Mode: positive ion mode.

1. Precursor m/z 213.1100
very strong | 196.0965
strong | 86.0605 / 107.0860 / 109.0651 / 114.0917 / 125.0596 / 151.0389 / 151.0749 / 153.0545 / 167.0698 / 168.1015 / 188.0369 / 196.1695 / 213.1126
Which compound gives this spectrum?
Tentative composition C9H18NaO4+. This spectrum alone may not be enough to confirm it. Much of the strong signal is not assigned to this ion. RT 67 s.

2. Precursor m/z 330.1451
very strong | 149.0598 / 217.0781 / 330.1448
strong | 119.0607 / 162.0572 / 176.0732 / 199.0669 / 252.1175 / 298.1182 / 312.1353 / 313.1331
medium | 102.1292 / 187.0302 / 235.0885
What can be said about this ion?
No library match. No formula scored well. Mass differences fit H2O to 312.1353, CH4O to 298.1182. Low-mass fragments fit 119.0607 C7H7N2+. RT 62 s.

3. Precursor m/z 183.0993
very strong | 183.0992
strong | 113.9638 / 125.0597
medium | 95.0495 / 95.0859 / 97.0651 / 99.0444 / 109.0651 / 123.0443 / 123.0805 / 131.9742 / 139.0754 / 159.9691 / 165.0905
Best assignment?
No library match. No formula scored well. Low-mass fragments fit 125.0597 C7H9O2+, 123.0443 C7H7O2+, 109.0651 C7H9O+. RT 63 s.

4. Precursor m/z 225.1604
very strong | 98.0968 [C6H12N+] / 114.0916 [C6H12NO+]
strong | 81.0705 [C6H9+] / 94.0656 [C6H8N+] / 120.0446 [C7H6NO+] / 180.0654 / 225.1595 [C12H21N2O2+ precursor]
medium | 95.0496 [C6H7O+] / 109.0652 [C7H9O+] / 111.0807 [C7H11O+] / 134.0600 / 149.0961 [C10H13O+] / 162.0549 / 207.1513
Which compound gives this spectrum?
Tentative composition C12H21N2O2+. This spectrum alone may not be enough to confirm it. RT 70 s.

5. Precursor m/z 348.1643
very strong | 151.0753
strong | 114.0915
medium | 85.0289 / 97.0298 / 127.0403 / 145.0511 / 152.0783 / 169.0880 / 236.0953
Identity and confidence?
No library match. No formula scored well. Low-mass fragments fit 114.0915 C6H12NO+, 85.0289 C4H5O2+. RT 65 s.

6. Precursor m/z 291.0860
very strong | 123.0442 [C7H7O2+] / 139.0388 [C7H7O3+]
strong | 147.0437 [C9H7O2+]
medium | 95.0505 / 102.1293 / 109.0660 / 116.0713 / 124.0488 / 125.0974 / 140.0441 / 165.0545 [C9H9O3+] / 171.0867 / 207.0656 [C11H11O4+] / 291.0876 [C15H15O6+ precursor]
Identity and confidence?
Likely epicatechin, Oc1cc(O)c2c(c1)OC(c1ccc(O)c(O)c1)C(O)C2 (C15H14O6, [M+H]+). Likely class: Flavonoids. A better scan would help confirm this. RT 59 s.
Chance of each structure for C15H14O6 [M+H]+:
epicatechin, Oc1cc(O)c2c(c1)OC(c1ccc(O)c(O)c1)C(O)C2 (0.77)
Oc1cc(O)c(CC2OC2c2ccc(O)c(O)c2)c(O)c1 (0.03)
something else (0.20)

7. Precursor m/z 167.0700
very strong | 84.9602 / 109.0650 [C7H9O+] / 125.0598 [C7H9O2+] / 149.0596 [C9H9O2+]
strong | 81.0704 [C6H9+] / 85.0652 [C5H9O+] / 93.0703 [C7H9+] / 95.0859 [C7H11+] / 97.0651 [C6H9O+] / 107.0858 / 121.0649 [C8H9O+] / 123.0805 [C8H11O+] / 141.0544 [C7H9O3+] / 167.0700 [C9H11O3+ precursor]
What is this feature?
Likely formula C9H10O3 ([M+H]+, ion C9H11O3+). RT 63 s.
Chance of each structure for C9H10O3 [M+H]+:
3-phenyllactic acid, O=C(O)C(O)Cc1ccccc1 (0.06)
3-[5-(hydroxymethyl)furan-2-yl]-2-methylprop-2-enal, CC(C=O)=Cc1ccc(CO)o1 (0.04)
something else (0.90)

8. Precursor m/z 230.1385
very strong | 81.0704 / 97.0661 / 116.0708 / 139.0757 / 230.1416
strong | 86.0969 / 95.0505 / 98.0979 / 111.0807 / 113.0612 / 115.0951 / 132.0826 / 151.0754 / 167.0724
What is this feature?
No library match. No formula scored well. Mass differences fit C3H9NO2 to 139.0757. Low-mass fragments fit 139.0757 C8H11O2+, 116.0708 C5H10NO2+, 111.0807 C7H11O+, 86.0969 C5H12N+, 81.0704 C6H9+. Commonly read as 86.0969 (leucine or isoleucine immonium), though other structures fit. RT 64 s.

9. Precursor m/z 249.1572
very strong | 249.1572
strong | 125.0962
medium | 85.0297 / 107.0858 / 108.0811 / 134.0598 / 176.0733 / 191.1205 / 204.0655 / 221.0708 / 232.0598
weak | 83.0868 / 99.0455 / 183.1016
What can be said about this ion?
The ion is C12H22N2NaO2+. A better scan would help confirm this. RT 60 s.

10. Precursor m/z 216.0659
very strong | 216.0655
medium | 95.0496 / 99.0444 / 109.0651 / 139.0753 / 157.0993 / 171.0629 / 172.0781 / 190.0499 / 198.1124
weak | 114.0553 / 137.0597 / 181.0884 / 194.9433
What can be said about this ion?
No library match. No formula scored well. Low-mass fragments fit 95.0496 C6H7O+. RT 45 s.

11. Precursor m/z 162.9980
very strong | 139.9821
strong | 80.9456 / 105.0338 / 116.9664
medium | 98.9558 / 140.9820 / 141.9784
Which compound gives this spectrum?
Likely inorganic or metal-containing ion. RT 70 s.

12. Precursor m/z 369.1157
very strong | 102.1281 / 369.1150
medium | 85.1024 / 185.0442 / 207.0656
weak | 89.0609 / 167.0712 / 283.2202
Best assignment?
The ion is C15H22NaO9+. A better scan would help confirm this. RT 50 s.

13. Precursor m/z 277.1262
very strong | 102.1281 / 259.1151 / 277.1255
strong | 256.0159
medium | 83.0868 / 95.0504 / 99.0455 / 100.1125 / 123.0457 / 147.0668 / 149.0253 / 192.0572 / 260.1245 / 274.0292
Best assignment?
Tentative composition C10H22NaO7+. A better scan would help confirm this. RT 44 s.

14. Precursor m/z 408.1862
very strong | 167.0701 [C9H11O3+]
strong | 211.0964 [C11H15O4+]
medium | 168.0734 / 193.0860 [C11H13O3+] / 229.1068 [C11H17O5+] / 239.1521
What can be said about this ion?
[M+NH4]+ of C17H26O10; a weak lead is COc1cc(CC(O)CO)cc(OC)c1OC1OC(CO)C(O)C(O)C1O or something close to it. RT 44 s.
Chance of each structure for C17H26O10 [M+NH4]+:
COc1cc(CC(O)CO)cc(OC)c1OC1OC(CO)C(O)C(O)C1O (0.53)
Todatriol glucoside, COc1cc(CC(O)COC2OC(CO)C(O)C(O)C2O)cc(O)c1OC (0.10)
COc1cc(CC(O)COC2OC(CO)C(O)C(O)C2O)cc(OC)c1O (0.06)
something else (0.31)

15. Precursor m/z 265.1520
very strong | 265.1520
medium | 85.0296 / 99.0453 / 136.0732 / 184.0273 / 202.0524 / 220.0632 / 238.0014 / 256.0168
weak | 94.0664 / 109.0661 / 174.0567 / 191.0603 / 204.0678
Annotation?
Tentative composition C12H22N2NaO3+. Another ion of the same compound would help confirm this. RT 66 s.

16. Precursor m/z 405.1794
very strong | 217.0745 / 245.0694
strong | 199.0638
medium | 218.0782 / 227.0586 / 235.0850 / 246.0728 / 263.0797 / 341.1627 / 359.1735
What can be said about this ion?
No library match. Tentative formulas, best first: C16H29N4O6S+ 0.22. RT 58 s.

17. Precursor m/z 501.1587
very strong | 501.1576 [C20H30NaO13+ precursor]
strong | 317.0848 [C11H18NaO9+]
medium | 137.0599 [C8H9O2+]
weak | 102.1289 / 138.0638 / 206.0571 / 207.0640 / 318.0914 / 369.1225 / 376.3563 / 408.0578
What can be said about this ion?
[M+Na]+ of C20H30O13; a weak lead is COc1cc(OC)c(OC2OC(COC3OCC(O)(CO)C3O)C(O)C(O)C2O)c(OC)c1 or something close to it. Likely class: Organooxygen compounds. RT 45 s.

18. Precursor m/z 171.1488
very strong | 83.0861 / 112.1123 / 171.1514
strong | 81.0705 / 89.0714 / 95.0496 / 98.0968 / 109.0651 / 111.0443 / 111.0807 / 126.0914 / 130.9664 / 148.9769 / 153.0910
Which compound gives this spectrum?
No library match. No formula scored well. Mass differences fit C2H7N to 126.0914. Low-mass fragments fit 126.0914 C7H12NO+, 112.1123 C7H14N+, 111.0807 C7H11O+, 98.0968 C6H12N+, 89.0714 C3H9N2O+, 83.0861 C6H11+, 81.0705 C6H9+. RT 51 s.

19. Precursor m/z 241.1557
very strong | 114.0916 [C6H12NO+]
strong | 96.0812 [C6H10N+] / 100.0761 [C5H10NO+] / 128.0707 [C6H10NO2+] / 222.1847 / 223.1449 [C12H19N2O2+] / 224.1277 [C12H18NO3+] / 241.1550 [C12H21N2O3+ precursor]
medium | 87.0447 [C4H7O2+] / 97.0653 [C6H9O+] / 98.0968 [C6H12N+] / 111.0444 [C6H7O2+] / 115.0950 / 175.0989
Annotation?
Likely formula C12H20N2O3 ([M+H]+, ion C12H21N2O3+). RT 47 s.

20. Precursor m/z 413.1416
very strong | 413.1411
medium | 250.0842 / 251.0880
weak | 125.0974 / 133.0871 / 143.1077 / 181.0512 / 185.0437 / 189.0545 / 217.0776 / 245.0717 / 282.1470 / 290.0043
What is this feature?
Likely formula C17H26O10 ([M+Na]+, ion C17H26NaO10+). RT 55 s.

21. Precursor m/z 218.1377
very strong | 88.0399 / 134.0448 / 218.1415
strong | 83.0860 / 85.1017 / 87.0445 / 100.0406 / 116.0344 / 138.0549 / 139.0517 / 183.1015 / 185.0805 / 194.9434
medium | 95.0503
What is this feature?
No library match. No formula scored well. Mass differences fit H2O + NH3 to 183.1015. Low-mass fragments fit 116.0344 C4H6NO3+, 88.0399 C3H6NO2+, 87.0445 C4H7O2+, 85.1017 C6H13+, 83.0860 C6H11+. RT 61 s.

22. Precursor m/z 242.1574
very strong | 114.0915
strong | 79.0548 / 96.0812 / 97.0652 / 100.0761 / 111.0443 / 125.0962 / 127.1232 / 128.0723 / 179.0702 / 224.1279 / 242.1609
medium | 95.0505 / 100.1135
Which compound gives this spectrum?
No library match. No formula scored well. Low-mass fragments fit 125.0962 C8H13O+, 114.0915 C6H12NO+, 100.0761 C5H10NO+, 97.0652 C6H9O+, 96.0812 C6H10N+, 79.0548 C6H7+. RT 56 s.

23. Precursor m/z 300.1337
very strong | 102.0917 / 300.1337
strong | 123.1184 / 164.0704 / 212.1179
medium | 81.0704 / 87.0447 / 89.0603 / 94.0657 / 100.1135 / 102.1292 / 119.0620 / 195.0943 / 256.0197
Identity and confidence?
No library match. Tentative formulas, best first: C16H18N3O3+ 0.56. Top candidate: [M+H]+ of C16H17N3O3. Assuming C16H18N3O3+: assigned ions: 212.1179 C13H14N3+, 164.0704 C9H10NO2+, 102.0917 C5H12NO+, 94.0657 C6H8N+, 87.0447 C4H7O2+, 81.0704 C6H9+. RT 53 s.

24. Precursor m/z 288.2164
very strong | 102.1281 [C6H16N+]
medium | 85.1017 [C6H13+] / 103.1313 / 135.0440 [C8H7O2+] / 139.0390 [C7H7O3+] / 187.1438 / 230.0810
What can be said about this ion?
Tentative composition C15H30NO4+. RT 47 s.

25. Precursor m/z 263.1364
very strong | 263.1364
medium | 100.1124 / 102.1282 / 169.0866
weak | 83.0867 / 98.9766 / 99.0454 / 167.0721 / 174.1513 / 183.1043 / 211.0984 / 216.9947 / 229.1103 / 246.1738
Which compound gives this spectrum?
Tentative composition C12H20N2NaO3+. Another ion of the same compound would help confirm this. RT 48 s.

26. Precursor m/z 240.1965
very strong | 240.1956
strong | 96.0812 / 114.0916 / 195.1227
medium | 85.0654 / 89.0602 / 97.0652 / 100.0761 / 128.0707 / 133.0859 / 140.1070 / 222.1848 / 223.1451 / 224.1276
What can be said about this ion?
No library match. No formula scored well. Low-mass fragments fit 140.1070 C8H14NO+, 128.0707 C6H10NO2+, 114.0916 C6H12NO+, 100.0761 C5H10NO+, 97.0652 C6H9O+, 96.0812 C6H10N+, 89.0602 C4H9O2+, 85.0654 C5H9O+. Commonly read as 89.0602 (polyethylene glycol unit), though other structures fit. RT 46 s.

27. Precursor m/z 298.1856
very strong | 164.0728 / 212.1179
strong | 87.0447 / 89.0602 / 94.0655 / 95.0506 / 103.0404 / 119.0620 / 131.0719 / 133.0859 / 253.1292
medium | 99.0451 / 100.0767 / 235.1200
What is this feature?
Tentative composition C12H28NO7+. A better scan would help confirm this. RT 56 s.

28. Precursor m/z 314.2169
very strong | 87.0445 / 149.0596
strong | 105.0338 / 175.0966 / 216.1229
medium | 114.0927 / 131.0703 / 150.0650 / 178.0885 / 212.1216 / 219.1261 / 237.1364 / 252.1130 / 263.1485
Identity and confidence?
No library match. No formula scored well. Low-mass fragments fit 87.0445 C4H7O2+. RT 72 s.

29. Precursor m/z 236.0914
very strong | 190.0861 [C11H12NO2+]
strong | 108.0811 [C7H10N+] / 162.0912 [C10H12NO+] / 191.0897 / 218.0811 [C12H12NO3+] / 236.0914 [C12H14NO4+ precursor]
medium | 120.0812 [C8H10N+] / 134.0598 [C8H8NO+] / 166.0864 [C9H12NO2+]
What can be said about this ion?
Likely formula C12H13NO4 ([M+H]+, ion C12H14NO4+). Likely class: Carboxylic acids and derivatives. RT 62 s.
Chance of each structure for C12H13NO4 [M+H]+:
2-(2-oxopropanoylamino)-3-phenylpropanoic acid, CC(=O)C(=O)NC(Cc1ccccc1)C(=O)O (0.30)
2-[[(2S)-oxirane-2-carbonyl]amino]-3-phenylpropanoic acid, O=C(O)C(Cc1ccccc1)NC(=O)C1CO1 (0.09)
something else (0.61)

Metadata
Species named by the depositors: Bike
Acquired on: Q Exactive
Study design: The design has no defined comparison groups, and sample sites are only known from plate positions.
Preparation in this study: Surfaces swabbed with prewashed 50% ethanol swabs; data-dependent MS/MS on a Q Exactive.
Extract: 50% ethanol swab
Material: swab of bike, helmet or lock surface
Setting: bike and helmet surfaces
Title: Wide MS Course Human Habitat Group 1
